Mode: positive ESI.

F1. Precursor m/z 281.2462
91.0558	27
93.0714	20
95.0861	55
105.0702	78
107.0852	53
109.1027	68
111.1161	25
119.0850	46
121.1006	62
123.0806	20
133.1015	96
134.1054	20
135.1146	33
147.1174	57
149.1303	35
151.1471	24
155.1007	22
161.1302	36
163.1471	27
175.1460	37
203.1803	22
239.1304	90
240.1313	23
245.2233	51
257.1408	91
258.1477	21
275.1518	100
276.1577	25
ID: Ion formula C18H33O2+; adduct and structure open. Some main peaks are unassigned, so the spectrum may be mixed. Eluted at 554 s.

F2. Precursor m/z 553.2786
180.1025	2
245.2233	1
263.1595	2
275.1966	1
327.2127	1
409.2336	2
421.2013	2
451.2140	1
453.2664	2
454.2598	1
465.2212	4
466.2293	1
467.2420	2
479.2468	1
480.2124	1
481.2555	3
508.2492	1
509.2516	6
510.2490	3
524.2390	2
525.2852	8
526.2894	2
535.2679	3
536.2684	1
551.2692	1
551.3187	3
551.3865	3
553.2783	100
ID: Precursor loses H2O to 535.2679, CO to 525.2852. Eluted at 536 s.

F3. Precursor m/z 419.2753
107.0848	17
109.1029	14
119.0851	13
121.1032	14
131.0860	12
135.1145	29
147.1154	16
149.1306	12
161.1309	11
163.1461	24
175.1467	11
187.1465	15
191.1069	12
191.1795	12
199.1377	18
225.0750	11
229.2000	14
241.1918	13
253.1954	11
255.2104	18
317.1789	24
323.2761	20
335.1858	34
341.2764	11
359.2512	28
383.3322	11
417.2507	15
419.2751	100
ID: Tentative composition C23H40NaO5+. This scan alone may not settle the call. Eluted at 534 s.

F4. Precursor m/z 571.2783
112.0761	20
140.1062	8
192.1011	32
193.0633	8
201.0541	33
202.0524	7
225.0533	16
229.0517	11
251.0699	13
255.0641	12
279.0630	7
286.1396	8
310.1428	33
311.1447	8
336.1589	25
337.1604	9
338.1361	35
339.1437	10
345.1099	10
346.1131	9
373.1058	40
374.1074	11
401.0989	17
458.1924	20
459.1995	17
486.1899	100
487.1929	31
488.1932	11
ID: Tentatively O=C(C1C=CC(c2ccc3c(c2)OCO3)C(C=Cc2ccc3c(c2)OCO3)C1C(=O)N1CCCCC1)N1CCCCC1 or a related isomer (C34H38N2O6, [M+H]+). Likely class: Benzodioxoles. Confidence 0.51. Eluted at 535 s.
Ranked candidates for C34H38N2O6 [M+H]+: O=C(C1C=CC(c2ccc3c(c2)OCO3)C(C=Cc2ccc3c(c2)OCO3)C1C(=O)N1CCCCC1)N1CCCCC1 (0.29); O=C(C1C=CC(c2ccc3c(c2)OCO3)C(C(=O)N2CCCCC2)C1C=Cc1ccc2c(c1)OCO2)N1CCCCC1 (0.13); Pipercyclobutanamide A(rel), O=C(C=CC1C(C=Cc2ccc3c(c2)OCO3)C(C(=O)N2CCCCC2)C1c1ccc2c(c1)OCO2)N1CCCCC1 (0.05); O=C(C=CC1C(c2ccc3c(c2)OCO3)C=CC(C(=O)N2CCCCC2)C1c1ccc2c(c1)OCO2)N1CCCCC1 (0.05); O=C(C1C(C=Cc2ccc3c(c2)OCO3)C(C=Cc2ccc3c(c2)OCO3)C1C(=O)N1CCCCC1)N1CCCCC1 (0.03); not listed (0.45)
Fragment ions: m/z 112.0761 C6H10NO+; m/z 140.1062 C8H14NO+; m/z 192.1011 C11H14NO2+; m/z 201.0541 C12H9O3+; m/z 225.0533 C14H9O3+; m/z 251.0699 C16H11O3+; m/z 255.0641 C15H11O4+; m/z 279.0630 C12H11N2O6+; m/z 310.1428 C19H20NO3+; m/z 336.1589 C21H22NO3+; m/z 373.1058 C23H17O5+; m/z 486.1899 C29H28NO6+

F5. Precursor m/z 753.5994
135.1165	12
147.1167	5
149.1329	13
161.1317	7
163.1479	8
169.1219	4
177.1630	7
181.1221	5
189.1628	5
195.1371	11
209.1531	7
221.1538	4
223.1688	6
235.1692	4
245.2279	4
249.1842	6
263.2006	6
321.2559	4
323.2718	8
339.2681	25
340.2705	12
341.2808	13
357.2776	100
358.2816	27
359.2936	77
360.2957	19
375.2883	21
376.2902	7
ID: Tentative composition C48H81O6+. Likely class: Steroids and steroid derivatives. Confidence 0.69. Eluted at 558 s.
Fragment ions: m/z 135.1165 C10H15+; m/z 147.1167 C11H15+; m/z 149.1329 C11H17+; m/z 161.1317 C12H17+; m/z 163.1479 C12H19+; m/z 169.1219 C10H17O2+; m/z 177.1630 C13H21+; m/z 181.1221 C11H17O2+; m/z 189.1628 C14H21+; m/z 195.1371 C12H19O2+; m/z 209.1531 C13H21O2+; m/z 221.1538 C14H21O2+; m/z 223.1688 C14H23O2+; m/z 235.1692 C15H23O2+; m/z 249.1842 C16H25O2+; m/z 263.2006 C17H27O2+; m/z 321.2559 C24H33+; m/z 323.2718 C24H35+; m/z 339.2681 C24H35O+; m/z 357.2776 C24H37O2+; m/z 359.2936 C24H39O2+; m/z 375.2883 C24H39O3+

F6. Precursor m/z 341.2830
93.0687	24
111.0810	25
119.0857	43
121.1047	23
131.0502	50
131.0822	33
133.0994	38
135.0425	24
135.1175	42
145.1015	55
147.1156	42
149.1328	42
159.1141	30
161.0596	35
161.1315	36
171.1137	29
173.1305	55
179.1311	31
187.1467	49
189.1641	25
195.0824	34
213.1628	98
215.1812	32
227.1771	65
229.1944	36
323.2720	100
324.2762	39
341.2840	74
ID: Ion formula C24H37O+; adduct and structure open. Eluted at 537 s.

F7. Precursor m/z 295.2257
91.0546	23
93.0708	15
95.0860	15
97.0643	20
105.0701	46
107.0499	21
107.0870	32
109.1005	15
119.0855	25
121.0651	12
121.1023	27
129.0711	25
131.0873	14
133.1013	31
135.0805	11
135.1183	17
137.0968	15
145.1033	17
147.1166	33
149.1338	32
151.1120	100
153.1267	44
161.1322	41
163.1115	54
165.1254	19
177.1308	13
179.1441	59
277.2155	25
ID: Ion C18H31O3+, likely [M+H]+ of C18H30O3; structure open. Confidence 0.79. Eluted at 543 s.
Fragment ions: m/z 91.0546 C7H7+; m/z 93.0708 C7H9+; m/z 95.0860 C7H11+; m/z 97.0643 C6H9O+; m/z 105.0701 C8H9+; m/z 107.0499 C7H7O+; m/z 109.1005 C8H13+; m/z 119.0855 C9H11+; m/z 121.0651 C8H9O+; m/z 121.1023 C9H13+; m/z 129.0711 C10H9+; m/z 133.1013 C10H13+; m/z 135.0805 C9H11O+; m/z 137.0968 C9H13O+; m/z 147.1166 C11H15+; m/z 149.1338 C11H17+; m/z 151.1120 C10H15O+; m/z 153.1267 C10H17O+; m/z 161.1322 C12H17+; m/z 163.1115 C11H15O+; m/z 179.1441 C12H19O+; m/z 277.2155 C18H29O2+

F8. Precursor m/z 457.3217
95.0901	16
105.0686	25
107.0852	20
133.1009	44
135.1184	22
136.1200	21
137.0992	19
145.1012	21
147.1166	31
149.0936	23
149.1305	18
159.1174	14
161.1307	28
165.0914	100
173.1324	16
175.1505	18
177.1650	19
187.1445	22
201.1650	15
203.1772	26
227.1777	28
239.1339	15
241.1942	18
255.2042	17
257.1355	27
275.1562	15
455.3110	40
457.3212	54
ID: Low-mass fragments fit 173.1324 C13H17+, 159.1174 C12H15+, 147.1166 C11H15+, 145.1012 C11H13+, 133.1009 C10H13+, 107.0852 C8H11+. Eluted at 558 s.

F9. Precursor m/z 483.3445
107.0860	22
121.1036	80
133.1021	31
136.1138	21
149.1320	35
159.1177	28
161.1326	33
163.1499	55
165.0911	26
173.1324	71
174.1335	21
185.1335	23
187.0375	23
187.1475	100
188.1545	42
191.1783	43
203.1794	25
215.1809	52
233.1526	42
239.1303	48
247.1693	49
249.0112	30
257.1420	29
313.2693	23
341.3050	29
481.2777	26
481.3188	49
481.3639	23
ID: Ion formula C31H47O4+; adduct and structure open. Eluted at 559 s.

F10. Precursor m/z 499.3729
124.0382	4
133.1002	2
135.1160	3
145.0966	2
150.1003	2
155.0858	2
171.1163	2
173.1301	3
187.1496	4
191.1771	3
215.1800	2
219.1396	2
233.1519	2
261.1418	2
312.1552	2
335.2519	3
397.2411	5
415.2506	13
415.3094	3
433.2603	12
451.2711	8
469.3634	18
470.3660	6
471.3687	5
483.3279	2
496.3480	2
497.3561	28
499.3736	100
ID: Precursor loses CH2O to 469.3634. Low-mass fragments fit 155.0858 C12H11+, 145.0966 C6H13N2O2+. Eluted at 556 s.

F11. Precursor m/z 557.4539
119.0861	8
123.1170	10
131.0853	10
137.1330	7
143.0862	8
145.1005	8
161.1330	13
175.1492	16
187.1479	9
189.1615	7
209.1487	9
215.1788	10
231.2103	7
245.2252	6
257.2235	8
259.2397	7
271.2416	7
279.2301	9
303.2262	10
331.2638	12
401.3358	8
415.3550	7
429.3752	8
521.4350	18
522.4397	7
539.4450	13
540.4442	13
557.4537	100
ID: Tentative composition C36H61O4+. Confidence 0.80. Eluted at 530 s.
Fragment ions: m/z 119.0861 C9H11+; m/z 123.1170 C9H15+; m/z 131.0853 C10H11+; m/z 137.1330 C10H17+; m/z 143.0862 C11H11+; m/z 145.1005 C11H13+; m/z 161.1330 C12H17+; m/z 175.1492 C13H19+; m/z 187.1479 C14H19+; m/z 215.1788 C16H23+; m/z 231.2103 C17H27+; m/z 245.2252 C18H29+; m/z 271.2416 C20H31+; m/z 279.2301 C18H31O2+; m/z 331.2638 C22H35O2+; m/z 415.3550 C28H47O2+; m/z 429.3752 C29H49O2+; m/z 521.4350 C36H57O2+; m/z 539.4450 C36H59O3+; m/z 557.4537 C36H61O4+ precursor

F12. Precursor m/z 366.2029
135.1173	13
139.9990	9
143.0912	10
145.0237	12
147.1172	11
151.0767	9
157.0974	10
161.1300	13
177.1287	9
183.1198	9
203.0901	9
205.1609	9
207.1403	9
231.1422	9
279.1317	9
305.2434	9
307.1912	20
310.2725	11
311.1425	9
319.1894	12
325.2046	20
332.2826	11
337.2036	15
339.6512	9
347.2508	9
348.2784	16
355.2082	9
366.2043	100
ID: Ion formula C21H29NNaO3+; adduct and structure open. Another ion of the same compound would help confirm this. Eluted at 546 s.

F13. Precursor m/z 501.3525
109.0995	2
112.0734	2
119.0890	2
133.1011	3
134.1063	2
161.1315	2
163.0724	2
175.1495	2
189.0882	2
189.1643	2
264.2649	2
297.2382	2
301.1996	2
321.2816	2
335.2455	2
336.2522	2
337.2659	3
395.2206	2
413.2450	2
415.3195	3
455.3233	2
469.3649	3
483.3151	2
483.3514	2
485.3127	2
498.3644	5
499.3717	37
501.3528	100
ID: Tentative composition C29H50NaO5+. The call may need more than this one scan. Eluted at 531 s.

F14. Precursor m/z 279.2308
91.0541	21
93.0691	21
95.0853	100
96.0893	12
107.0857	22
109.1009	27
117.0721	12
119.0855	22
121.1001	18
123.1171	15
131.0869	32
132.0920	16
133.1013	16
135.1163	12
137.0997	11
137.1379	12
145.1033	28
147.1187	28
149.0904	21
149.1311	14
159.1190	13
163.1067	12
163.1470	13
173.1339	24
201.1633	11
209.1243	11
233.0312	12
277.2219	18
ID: Ion formula C18H31O2+; adduct and structure open. Eluted at 540 s.

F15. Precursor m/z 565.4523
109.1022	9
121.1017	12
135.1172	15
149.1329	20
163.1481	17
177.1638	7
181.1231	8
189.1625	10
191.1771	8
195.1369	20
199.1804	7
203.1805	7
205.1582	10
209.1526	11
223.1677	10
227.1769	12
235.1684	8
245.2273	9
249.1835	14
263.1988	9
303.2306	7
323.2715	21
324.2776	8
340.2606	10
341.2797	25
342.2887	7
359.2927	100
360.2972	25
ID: Low-mass fragments fit 163.1481 C12H19+, 149.1329 C11H17+, 135.1172 C10H15+, 121.1017 C9H13+, 109.1022 C8H13+. Eluted at 552 s.

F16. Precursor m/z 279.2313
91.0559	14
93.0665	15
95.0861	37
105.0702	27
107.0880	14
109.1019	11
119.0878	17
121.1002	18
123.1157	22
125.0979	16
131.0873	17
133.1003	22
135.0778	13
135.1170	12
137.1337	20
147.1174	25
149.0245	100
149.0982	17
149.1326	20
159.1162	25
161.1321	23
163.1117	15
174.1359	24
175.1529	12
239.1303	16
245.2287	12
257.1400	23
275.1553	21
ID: Ion formula C18H31O2+; adduct and structure open. Some main peaks are unassigned, so the spectrum may be mixed. Eluted at 561 s.

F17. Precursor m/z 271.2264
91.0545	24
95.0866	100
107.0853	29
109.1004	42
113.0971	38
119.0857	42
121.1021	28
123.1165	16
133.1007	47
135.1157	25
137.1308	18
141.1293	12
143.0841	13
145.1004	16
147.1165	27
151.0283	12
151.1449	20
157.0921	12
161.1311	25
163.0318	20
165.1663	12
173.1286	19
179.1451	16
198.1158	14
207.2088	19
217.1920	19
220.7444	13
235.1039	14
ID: Tentative composition C16H31O3+. Confidence 0.80. Eluted at 533 s.
Fragment ions: m/z 91.0545 C7H7+; m/z 95.0866 C7H11+; m/z 107.0853 C8H11+; m/z 109.1004 C8H13+; m/z 113.0971 C7H13O+; m/z 119.0857 C9H11+; m/z 121.1021 C9H13+; m/z 123.1165 C9H15+; m/z 133.1007 C10H13+; m/z 135.1157 C10H15+; m/z 145.1004 C11H13+; m/z 147.1165 C11H15+

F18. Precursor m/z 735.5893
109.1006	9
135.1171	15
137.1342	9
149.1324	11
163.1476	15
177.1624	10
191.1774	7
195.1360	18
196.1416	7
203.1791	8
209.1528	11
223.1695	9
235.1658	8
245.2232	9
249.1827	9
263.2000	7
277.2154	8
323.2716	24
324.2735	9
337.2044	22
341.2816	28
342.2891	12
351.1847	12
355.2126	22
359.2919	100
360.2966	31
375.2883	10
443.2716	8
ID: Tentatively CC(CCC(=O)OC1CCC2(C)C(CCC3C2CCC2(C)C(C(C)CCC(=O)O)CCC32)C1)C1CCC2C3CCC4CC(O)CCC4(C)C3CCC12C or a related isomer (C48H78O5, [M+H]+). Confidence 0.51. Eluted at 553 s.
Ranked candidates for C48H78O5 [M+H]+: CC(CCC(=O)OC1CCC2(C)C(CCC3C2CCC2(C)C(C(C)CCC(=O)O)CCC32)C1)C1CCC2C3CCC4CC(O)CCC4(C)C3CCC12C (0.25); CC(CCC(=O)OC(=O)CCC(C)C1CCC2C3CCC4CC(O)CCC4(C)C3CCC12C)C1CCC2C3CCC4CC(O)CCC4(C)C3CCC12C (0.04); not listed (0.71)
Fragment ions: m/z 109.1006 C8H13+; m/z 135.1171 C10H15+; m/z 149.1324 C11H17+; m/z 163.1476 C12H19+; m/z 203.1791 C15H23+; m/z 209.1528 C13H21O2+; m/z 223.1695 C14H23O2+; m/z 263.2000 C17H27O2+; m/z 277.2154 C18H29O2+; m/z 323.2716 C24H35+; m/z 341.2816 C24H37O+; m/z 359.2919 C24H39O2+; m/z 375.2883 C24H39O3+

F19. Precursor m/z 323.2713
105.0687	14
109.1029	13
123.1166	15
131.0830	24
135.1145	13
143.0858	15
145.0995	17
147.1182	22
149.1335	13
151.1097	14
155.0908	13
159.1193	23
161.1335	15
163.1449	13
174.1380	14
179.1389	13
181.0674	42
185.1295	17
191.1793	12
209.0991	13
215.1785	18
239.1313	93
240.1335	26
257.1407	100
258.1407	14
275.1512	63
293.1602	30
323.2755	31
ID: Tentative composition C24H35+. This scan alone may not settle the call. Some main peaks are unassigned, so the spectrum may be mixed. Eluted at 556 s.

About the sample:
Species: Homo sapiens
Instrument: maXis
Study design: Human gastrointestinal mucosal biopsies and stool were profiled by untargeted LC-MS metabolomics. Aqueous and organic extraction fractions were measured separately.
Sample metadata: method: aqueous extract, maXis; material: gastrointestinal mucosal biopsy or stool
Dataset: Human dataset
Tags: Human, Gastrointestinal tract
